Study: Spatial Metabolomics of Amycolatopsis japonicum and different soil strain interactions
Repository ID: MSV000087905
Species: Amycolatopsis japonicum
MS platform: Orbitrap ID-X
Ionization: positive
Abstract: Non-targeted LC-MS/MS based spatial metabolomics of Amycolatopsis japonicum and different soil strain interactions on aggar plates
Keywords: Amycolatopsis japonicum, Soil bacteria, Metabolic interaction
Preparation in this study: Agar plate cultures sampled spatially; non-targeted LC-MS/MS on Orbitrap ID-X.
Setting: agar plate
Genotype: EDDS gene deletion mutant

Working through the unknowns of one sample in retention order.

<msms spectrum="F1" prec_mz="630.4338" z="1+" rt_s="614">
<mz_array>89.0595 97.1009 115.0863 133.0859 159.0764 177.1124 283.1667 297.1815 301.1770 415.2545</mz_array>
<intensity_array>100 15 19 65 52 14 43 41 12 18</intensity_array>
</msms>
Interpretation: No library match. No formula scored well. Fragments with one fitting formula: 159.0764 C6H11N2O3+, 133.0859 C6H13O3+, 115.0863 C5H11N2O+, 97.1009 C7H13+, 89.0595 C4H9O2+. Commonly read as 133.0859 (polyethylene glycol unit), 89.0595 (polyethylene glycol unit), though other structures fit.

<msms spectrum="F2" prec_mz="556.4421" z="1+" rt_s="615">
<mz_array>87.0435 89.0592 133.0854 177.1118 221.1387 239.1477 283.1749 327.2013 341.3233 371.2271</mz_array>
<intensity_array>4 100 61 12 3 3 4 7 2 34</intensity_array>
<label>"C4H7O2+" "C4H9O2+" "C6H13O3+" "C8H17O4+" "" "" "" "C14H31O8+" "" "C16H35O9+"</label>
</msms>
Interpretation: [M+NH4]+ of C28H58O9; probably Octaethylene glycol monododecyl ether, CCCCCCCCCCCCOCCOCCOCCOCCOCCOCCOCCOCCO or a near isomer. Likely class: Organooxygen compounds.
Ranked candidates for C28H58O9 [M+NH4]+: 71% Octaethylene glycol monododecyl ether, CCCCCCCCCCCCOCCOCCOCCOCCOCCOCCOCCOCCO | 29% none of these

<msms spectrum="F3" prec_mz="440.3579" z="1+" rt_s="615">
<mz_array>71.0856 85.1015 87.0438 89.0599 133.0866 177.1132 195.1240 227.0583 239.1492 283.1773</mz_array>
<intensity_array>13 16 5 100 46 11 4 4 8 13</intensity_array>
<label>"C5H11+" "C6H13+" "C4H7O2+" "C4H9O2+" "" "" "" "" "C10H23O6+" ""</label>
</msms>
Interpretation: [M+NH4]+ of C22H46O7; a weak lead is CCCCCCCCCCOCCOCCOCCOCCOCCOCCO or something close to it. Likely class: Organooxygen compounds.
Ranked candidates for C22H46O7 [M+NH4]+: 62% CCCCCCCCCCOCCOCCOCCOCCOCCOCCO | 6% CC(C)CCCCCCCOCCOCCOCCOCCOCCOCCO | 32% none of these

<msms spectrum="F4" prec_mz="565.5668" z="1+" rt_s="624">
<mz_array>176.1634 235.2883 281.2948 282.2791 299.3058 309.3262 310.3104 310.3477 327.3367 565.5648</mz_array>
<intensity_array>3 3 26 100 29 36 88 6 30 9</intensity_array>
<label>"" "" "C18H37N2+" "C18H36NO+" "C18H39N2O+" "C20H41N2+" "C20H40NO+" "" "C20H43N2O+" "C36H73N2O2+ (precursor)"</label>
</msms>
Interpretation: [M+H]+ of C36H72N2O2; a weak lead is N-[2-(hexadecanoylamino)ethyl]octadecanamide, CCCCCCCCCCCCCCCCCC(=O)NCCNC(=O)CCCCCCCCCCCCCCC or something close to it. Likely class: Fatty Acyls.
Ranked candidates for C36H72N2O2 [M+H]+: 43% N-[2-(hexadecanoylamino)ethyl]octadecanamide, CCCCCCCCCCCCCCCCCC(=O)NCCNC(=O)CCCCCCCCCCCCCCC | 57% none of these

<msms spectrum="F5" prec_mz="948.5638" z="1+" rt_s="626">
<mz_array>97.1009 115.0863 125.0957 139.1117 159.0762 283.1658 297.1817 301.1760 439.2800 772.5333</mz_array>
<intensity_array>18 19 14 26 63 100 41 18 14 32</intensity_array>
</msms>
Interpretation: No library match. No formula scored well. Fragments with one fitting formula: 159.0762 C6H11N2O3+, 139.1117 C9H15O+, 125.0957 C8H13O+, 115.0863 C5H11N2O+, 97.1009 C7H13+.

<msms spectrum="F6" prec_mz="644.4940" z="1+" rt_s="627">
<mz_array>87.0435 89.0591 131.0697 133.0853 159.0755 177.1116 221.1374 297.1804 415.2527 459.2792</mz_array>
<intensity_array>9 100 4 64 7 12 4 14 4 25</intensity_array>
<label>"C4H7O2+" "C4H9O2+" "" "C6H13O3+" "" "C8H17O4+" "C10H21O5+" "" "" "C20H43O11+"</label>
</msms>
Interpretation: Ion C32H70NO11+, likely [M+NH4]+ of C32H66O11; structure open. Likely class: Organooxygen compounds.
Ranked candidates for C32H66O11 [M+NH4]+: 37% CCCCCCCCCCCCOCCOCCOCCOCCOCCOCCOCCOCCOCCOCCO | 6% CC(C)CC(C)CC(CC(C)C)OCCOCCOCCOCCOCCOCCOCCOCCOCCOCCO | 4% CCCCCCCCCCC(C)OCCOCCOCCOCCOCCOCCOCCOCCOCCOCCO (in silico) | 53% none of these

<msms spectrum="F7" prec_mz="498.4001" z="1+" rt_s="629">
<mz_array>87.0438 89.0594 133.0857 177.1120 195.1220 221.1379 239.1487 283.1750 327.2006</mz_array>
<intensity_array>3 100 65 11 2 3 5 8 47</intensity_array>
<label>"" "C4H9O2+" "C6H13O3+" "C8H17O4+" "" "" "C10H23O6+" "C12H27O7+" "C14H31O8+"</label>
</msms>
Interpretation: [M+NH4]+ of C25H52O8; a weak lead is CCCCCCCCCCCOCCOCCOCCOCCOCCOCCOCCO or something close to it. Likely class: Organooxygen compounds.
Ranked candidates for C25H52O8 [M+NH4]+: 53% CCCCCCCCCCCOCCOCCOCCOCCOCCOCCOCCO | 47% none of these

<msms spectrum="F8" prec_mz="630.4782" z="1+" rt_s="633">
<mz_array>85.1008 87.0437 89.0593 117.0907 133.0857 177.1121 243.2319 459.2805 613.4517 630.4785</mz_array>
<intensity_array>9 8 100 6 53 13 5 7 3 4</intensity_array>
<label>"C6H13+" "C4H7O2+" "C4H9O2+" "C6H13O2+" "C6H13O3+" "C8H17O4+" "C15H31O2+" "C20H43O11+" "" "C31H68NO11+ (precursor)"</label>
</msms>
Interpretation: [M+NH4]+ of C31H64O11; a weak lead is CCCCCCCCCCCOCCOCCOCCOCCOCCOCCOCCOCCOCCOCCO or something close to it. Likely class: Organooxygen compounds.
Ranked candidates for C31H64O11 [M+NH4]+: 58% CCCCCCCCCCCOCCOCCOCCOCCOCCOCCOCCOCCOCCOCCO | 42% none of these
